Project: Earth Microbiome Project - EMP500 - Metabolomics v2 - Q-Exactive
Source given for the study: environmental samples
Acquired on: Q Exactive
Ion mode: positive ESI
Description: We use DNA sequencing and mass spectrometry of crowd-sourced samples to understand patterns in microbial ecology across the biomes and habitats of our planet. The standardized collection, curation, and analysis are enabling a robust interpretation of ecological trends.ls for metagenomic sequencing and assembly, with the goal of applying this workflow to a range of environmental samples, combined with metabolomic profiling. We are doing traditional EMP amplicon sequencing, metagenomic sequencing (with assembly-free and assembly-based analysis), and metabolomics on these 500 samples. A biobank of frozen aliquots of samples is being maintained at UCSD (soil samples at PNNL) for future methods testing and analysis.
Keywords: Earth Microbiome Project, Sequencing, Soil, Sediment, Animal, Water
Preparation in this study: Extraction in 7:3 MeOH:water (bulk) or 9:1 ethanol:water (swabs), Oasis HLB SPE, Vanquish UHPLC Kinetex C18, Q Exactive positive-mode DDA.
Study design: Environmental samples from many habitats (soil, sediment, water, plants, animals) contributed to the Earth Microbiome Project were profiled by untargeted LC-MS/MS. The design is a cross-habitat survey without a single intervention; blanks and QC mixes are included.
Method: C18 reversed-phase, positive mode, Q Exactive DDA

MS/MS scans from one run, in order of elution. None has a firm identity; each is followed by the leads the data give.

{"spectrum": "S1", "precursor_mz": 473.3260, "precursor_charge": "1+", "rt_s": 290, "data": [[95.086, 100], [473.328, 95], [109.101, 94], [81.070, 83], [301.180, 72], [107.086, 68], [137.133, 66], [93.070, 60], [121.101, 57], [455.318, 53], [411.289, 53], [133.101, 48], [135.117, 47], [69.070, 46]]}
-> Fragments with one fitting formula: 137.133 C10H17+, 109.101 C8H13+, 107.086 C8H11+, 95.086 C7H11+, 93.070 C7H9+, 81.070 C6H9+, 69.070 C5H9+.

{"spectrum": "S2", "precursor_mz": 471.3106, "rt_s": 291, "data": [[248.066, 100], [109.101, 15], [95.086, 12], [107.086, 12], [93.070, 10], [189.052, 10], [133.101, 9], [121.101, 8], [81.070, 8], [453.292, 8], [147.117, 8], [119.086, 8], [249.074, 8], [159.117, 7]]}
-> Composition C29H43O5+; not identified further. A better scan would help confirm this.

{"spectrum": "S3", "precursor_mz": 353.2684, "rt_s": 291, "data": [[261.221, 100, "C18H29O+ (loss of C3H8O3)"], [95.086, 93, "C7H11+"], [81.070, 92, "C6H9+"], [67.055, 60, "C5H7+"], [93.070, 58, "C7H9+"], [121.101, 58], [107.086, 53, "C8H11+"], [243.211, 48, "C18H27+"], [109.101, 47, "C8H13+"], [135.117, 44], [149.132, 44, "C11H17+"], [173.132, 35, "C13H17+"], [163.148, 35, "C12H19+"], [159.117, 30, "C12H15+"]]}
-> Tentatively the lipid MG 18:3 (C21H36O4, [M+H]+).

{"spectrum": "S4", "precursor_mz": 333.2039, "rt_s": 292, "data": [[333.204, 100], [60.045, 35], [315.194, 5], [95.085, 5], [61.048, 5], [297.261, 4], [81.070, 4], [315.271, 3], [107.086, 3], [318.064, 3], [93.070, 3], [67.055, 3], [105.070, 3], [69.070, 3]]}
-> Best ion formula, uncertain: C18H30NaO4+. A better scan would help confirm this.

{"spectrum": "S5", "precursor_mz": 347.1831, "precursor_charge": "1+", "rt_s": 295, "data": [[347.183, 100, "C18H28NaO5+ (precursor)"], [261.146, 18, "C14H22NaO3+ (loss of C4H6O2)"], [223.094, 14, "C10H16NaO4+"], [95.086, 2, "C7H11+"], [81.070, 2, "C6H9+"], [329.172, 2, "C18H26NaO4+ (loss of H2O)"], [329.211, 2], [93.070, 1, "C7H9+"], [95.049, 1, "C6H7O+"], [119.085, 1, "C9H11+"], [107.086, 1, "C8H11+"], [147.117, 1, "C11H15+"], [145.101, 1, "C11H13+"], [159.117, 1, "C12H15+"]]}
-> Best ion formula, uncertain: C18H28NaO5+.

{"spectrum": "S6", "precursor_mz": 335.2195, "precursor_charge": "1+", "rt_s": 297, "data": [[335.220, 100, "C18H32NaO4+ (precursor)"], [317.209, 52, "C18H30NaO3+ (loss of H2O)"], [81.070, 17, "C6H9+"], [67.055, 14, "C5H7+"], [95.086, 14, "C7H11+"], [93.070, 11, "C7H9+"], [109.101, 8, "C8H13+"], [107.086, 8, "C8H11+"], [79.054, 6, "C6H7+"], [133.101, 6], [121.101, 6], [135.117, 6], [151.112, 5, "C10H15O+"], [69.070, 5, "C5H9+"]]}
-> Best ion formula, uncertain: C18H32NaO4+.

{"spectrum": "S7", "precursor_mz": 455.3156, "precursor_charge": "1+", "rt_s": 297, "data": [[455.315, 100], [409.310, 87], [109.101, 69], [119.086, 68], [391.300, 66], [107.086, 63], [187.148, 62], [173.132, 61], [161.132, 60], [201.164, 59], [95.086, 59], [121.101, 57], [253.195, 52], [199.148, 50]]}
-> Precursor loses CH2O2 to 409.310, CH2O2 + H2O to 391.300. Fragments with one fitting formula: 173.132 C13H17+, 161.132 C12H17+, 119.086 C9H11+, 109.101 C8H13+, 107.086 C8H11+, 95.086 C7H11+.

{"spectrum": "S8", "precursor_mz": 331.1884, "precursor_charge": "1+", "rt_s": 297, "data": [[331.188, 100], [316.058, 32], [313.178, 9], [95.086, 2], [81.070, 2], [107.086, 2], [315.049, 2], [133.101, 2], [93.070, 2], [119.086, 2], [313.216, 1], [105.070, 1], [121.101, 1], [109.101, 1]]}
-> Best ion formula, uncertain: C18H28NaO4+. A better scan would help confirm this.
